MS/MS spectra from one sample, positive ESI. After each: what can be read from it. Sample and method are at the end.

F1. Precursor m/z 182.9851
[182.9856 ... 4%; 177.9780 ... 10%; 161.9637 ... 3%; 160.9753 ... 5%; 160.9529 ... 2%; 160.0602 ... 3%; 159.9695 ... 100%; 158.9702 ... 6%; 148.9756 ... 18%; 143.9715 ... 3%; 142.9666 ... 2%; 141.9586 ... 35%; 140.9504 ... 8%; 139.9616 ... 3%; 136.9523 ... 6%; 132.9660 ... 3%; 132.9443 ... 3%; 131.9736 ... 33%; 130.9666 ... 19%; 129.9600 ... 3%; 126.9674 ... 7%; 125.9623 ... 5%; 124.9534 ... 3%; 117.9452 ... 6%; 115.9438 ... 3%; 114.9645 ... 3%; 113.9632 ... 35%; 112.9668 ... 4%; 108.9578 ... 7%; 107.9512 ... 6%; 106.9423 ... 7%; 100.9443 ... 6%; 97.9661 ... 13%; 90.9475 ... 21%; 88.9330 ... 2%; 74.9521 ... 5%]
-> Likely inorganic or metal-containing ion. Confidence 0.80. It comes off at 609 s.

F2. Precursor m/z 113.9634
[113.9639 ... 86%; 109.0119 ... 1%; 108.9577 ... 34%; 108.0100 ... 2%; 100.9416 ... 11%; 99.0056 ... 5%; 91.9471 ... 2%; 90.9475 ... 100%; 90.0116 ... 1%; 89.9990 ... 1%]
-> Likely inorganic or metal-containing ion. Confidence 0.80. It comes off at 609 s.

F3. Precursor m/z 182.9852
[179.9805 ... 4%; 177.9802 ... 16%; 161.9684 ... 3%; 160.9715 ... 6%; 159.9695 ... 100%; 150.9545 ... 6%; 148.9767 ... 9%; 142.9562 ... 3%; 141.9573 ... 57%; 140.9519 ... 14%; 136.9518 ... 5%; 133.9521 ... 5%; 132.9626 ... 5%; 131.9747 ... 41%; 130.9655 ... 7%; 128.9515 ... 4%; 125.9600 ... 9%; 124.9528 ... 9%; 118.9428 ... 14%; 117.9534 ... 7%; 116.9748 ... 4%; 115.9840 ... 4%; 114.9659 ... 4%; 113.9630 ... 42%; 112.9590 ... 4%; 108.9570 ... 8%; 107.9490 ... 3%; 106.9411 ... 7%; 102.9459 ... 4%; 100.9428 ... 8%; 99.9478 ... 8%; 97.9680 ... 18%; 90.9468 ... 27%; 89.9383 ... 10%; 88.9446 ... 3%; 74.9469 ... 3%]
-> Likely inorganic or metal-containing ion. A better scan would help confirm this. Confidence 0.78. It comes off at 609 s.

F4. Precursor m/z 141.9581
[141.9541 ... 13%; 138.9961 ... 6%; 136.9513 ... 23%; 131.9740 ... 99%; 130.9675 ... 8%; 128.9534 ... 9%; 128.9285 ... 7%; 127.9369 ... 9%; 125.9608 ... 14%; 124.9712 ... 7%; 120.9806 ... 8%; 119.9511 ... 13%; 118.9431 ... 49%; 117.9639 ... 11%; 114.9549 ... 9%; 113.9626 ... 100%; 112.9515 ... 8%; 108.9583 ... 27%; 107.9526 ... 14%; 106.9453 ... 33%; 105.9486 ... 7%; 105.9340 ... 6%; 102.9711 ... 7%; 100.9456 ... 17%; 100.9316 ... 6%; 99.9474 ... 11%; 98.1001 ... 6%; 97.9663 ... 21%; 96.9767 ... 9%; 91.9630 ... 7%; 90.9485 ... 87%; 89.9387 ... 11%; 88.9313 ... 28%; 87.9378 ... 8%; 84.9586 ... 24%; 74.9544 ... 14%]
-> Likely inorganic or metal-containing ion. Confidence 0.80. It comes off at 610 s.

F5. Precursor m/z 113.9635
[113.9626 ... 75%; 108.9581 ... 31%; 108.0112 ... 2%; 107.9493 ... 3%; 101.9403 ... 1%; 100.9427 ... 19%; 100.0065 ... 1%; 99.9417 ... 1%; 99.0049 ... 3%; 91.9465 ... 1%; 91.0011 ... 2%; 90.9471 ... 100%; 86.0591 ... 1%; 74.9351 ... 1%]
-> Likely inorganic or metal-containing ion. Confidence 0.80. It comes off at 610 s.

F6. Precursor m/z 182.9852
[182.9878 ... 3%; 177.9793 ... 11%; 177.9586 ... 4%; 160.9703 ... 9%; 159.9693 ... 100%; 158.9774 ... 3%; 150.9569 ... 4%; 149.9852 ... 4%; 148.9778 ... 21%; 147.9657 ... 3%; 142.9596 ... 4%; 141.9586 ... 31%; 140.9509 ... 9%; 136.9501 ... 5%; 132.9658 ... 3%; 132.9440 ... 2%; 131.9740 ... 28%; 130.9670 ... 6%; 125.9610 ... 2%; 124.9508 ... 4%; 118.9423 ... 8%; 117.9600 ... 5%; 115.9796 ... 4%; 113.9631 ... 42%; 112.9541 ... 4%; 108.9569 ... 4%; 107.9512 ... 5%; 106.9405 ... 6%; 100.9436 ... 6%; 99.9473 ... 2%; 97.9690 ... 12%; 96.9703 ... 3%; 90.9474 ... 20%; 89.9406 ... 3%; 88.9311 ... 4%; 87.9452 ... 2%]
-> Likely inorganic or metal-containing ion. Confidence 0.80. It comes off at 610 s.

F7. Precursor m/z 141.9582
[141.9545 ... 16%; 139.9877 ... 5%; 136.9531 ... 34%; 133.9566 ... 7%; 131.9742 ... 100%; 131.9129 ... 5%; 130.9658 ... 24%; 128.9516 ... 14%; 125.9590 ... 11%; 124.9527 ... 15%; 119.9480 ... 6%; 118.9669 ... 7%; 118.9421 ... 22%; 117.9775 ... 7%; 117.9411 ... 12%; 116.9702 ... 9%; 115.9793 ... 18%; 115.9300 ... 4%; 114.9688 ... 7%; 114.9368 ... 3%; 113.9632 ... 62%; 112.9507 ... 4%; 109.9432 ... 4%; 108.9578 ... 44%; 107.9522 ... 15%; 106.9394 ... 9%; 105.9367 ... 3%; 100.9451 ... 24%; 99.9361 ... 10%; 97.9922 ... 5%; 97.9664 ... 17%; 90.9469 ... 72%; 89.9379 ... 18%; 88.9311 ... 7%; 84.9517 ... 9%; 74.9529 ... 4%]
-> Likely inorganic or metal-containing ion. A better scan would help confirm this. Confidence 0.78. It comes off at 610 s.

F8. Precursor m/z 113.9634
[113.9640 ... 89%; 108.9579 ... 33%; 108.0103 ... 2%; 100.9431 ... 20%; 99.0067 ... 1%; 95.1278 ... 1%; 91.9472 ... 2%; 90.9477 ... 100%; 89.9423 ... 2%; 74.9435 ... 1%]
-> Likely inorganic or metal-containing ion. Confidence 0.80. It comes off at 612 s.

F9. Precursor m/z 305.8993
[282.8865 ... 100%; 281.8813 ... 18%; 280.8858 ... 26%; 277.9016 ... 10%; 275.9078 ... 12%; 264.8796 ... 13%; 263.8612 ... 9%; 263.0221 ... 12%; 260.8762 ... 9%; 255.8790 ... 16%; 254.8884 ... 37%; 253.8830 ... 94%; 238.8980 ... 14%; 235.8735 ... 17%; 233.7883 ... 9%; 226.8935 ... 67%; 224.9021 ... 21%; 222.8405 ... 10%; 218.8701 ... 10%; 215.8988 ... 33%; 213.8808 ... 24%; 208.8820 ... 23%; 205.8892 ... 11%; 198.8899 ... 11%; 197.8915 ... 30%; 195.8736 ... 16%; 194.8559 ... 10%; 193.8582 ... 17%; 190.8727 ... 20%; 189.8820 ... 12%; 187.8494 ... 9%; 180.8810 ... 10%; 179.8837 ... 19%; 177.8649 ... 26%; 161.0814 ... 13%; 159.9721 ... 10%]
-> Likely inorganic or metal-containing ion. A better scan would help confirm this. Confidence 0.78. It comes off at 613 s.

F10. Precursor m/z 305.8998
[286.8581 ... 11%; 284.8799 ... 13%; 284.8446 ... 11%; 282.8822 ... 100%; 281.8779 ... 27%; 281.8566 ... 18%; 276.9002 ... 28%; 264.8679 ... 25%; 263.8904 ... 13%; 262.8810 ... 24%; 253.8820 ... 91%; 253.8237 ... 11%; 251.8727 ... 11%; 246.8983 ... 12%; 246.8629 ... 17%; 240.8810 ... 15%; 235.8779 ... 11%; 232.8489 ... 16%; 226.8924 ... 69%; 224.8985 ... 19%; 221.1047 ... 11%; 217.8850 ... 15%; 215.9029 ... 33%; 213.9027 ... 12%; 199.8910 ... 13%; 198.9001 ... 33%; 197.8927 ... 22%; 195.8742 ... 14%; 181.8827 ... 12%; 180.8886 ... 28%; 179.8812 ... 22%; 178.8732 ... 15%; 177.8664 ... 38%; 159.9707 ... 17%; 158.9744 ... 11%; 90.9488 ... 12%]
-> Likely inorganic or metal-containing ion. A better scan would help confirm this. Confidence 0.78. It comes off at 614 s.

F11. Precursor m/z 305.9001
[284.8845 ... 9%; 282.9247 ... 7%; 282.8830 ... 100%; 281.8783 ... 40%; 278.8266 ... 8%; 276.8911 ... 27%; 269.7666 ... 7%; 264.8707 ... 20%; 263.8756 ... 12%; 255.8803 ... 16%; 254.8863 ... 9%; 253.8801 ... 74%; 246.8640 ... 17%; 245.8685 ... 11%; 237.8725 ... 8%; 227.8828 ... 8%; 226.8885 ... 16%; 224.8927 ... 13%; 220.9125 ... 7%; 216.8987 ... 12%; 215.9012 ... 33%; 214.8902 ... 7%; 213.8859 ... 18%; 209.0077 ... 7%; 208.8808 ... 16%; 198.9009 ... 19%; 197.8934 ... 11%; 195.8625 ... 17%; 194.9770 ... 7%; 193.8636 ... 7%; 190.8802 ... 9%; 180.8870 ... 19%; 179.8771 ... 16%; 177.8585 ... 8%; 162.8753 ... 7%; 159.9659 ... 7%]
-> Likely inorganic or metal-containing ion. Confidence 0.80. It comes off at 615 s.

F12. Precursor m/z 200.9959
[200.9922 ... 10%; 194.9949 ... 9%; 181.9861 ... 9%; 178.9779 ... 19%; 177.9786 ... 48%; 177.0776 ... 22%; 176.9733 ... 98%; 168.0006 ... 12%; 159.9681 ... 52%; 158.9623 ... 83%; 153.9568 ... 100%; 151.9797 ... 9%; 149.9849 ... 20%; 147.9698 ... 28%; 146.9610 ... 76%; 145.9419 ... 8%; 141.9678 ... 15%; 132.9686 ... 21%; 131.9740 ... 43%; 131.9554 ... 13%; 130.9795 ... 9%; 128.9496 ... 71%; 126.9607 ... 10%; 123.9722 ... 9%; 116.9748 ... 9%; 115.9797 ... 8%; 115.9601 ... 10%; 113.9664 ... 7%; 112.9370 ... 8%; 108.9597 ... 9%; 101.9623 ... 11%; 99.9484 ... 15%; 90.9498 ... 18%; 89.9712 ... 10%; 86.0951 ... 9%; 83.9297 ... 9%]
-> Likely inorganic or metal-containing ion. A better scan would help confirm this. Confidence 0.78. It comes off at 616 s.

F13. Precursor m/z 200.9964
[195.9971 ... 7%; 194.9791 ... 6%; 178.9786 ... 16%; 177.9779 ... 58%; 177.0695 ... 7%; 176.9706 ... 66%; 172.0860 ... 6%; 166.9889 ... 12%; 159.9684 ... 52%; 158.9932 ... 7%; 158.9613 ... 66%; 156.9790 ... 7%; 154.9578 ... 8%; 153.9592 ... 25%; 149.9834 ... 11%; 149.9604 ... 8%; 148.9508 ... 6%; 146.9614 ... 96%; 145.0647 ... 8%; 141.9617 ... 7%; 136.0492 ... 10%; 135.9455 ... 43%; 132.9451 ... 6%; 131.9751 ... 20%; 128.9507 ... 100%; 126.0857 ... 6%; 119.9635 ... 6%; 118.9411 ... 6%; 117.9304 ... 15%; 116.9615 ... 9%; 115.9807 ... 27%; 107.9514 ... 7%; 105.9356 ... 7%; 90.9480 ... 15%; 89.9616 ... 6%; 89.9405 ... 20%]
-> Likely inorganic or metal-containing ion. Confidence 0.80. It comes off at 617 s.

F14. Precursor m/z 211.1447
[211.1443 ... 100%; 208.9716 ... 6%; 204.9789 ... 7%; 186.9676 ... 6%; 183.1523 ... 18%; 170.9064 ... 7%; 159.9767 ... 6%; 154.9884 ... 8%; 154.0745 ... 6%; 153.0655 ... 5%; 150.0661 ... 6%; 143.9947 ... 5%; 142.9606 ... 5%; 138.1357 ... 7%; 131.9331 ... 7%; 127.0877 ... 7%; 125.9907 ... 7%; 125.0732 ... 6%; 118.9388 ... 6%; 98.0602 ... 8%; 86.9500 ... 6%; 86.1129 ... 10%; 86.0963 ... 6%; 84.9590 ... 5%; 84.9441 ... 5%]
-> The ion is C11H19N2O2+. A better scan would help confirm this. It comes off at 618 s.

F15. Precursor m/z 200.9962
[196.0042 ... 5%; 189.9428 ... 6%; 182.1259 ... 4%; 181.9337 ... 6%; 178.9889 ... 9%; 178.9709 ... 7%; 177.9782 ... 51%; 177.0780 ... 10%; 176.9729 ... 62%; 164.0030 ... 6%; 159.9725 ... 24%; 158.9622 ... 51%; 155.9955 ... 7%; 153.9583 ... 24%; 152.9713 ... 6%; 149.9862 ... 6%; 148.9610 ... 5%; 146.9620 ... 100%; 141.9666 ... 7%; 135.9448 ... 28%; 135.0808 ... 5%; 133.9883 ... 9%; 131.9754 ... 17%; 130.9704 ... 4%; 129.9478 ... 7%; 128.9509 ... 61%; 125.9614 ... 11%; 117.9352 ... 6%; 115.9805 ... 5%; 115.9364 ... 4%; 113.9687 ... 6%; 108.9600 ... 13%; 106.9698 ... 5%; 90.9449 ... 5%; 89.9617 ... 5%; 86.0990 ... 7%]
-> Likely inorganic or metal-containing ion. Confidence 0.80. It comes off at 618 s.

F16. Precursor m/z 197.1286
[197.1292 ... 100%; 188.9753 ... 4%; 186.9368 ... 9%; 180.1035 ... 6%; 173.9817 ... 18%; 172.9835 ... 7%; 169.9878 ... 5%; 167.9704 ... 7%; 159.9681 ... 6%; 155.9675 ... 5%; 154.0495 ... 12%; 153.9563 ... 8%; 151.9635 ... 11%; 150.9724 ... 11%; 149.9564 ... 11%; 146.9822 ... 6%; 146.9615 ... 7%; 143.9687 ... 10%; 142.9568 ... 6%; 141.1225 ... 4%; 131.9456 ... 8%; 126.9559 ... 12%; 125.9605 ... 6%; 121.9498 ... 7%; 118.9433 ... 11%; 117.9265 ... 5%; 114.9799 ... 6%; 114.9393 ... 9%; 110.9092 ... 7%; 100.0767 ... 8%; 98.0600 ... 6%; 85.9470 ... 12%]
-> Ion formula probably C10H17N2O2+. A better scan would help confirm this. Some main peaks are unassigned, so the spectrum may be mixed. It comes off at 619 s.

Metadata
Study organism: Escherichia coli
Mass spectrometer: maXis 4G
Study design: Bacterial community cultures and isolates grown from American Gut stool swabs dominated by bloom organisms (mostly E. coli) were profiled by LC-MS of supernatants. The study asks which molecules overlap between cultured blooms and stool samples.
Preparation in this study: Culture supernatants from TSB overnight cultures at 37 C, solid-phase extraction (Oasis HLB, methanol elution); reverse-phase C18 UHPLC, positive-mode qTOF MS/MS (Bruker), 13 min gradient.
Medium: tryptic soy broth
Extract: solid-phase extraction, methanol eluate
Material: culture supernatant
Title: AMG Bloom Attack
Tags: bacteria, cultures, bloom
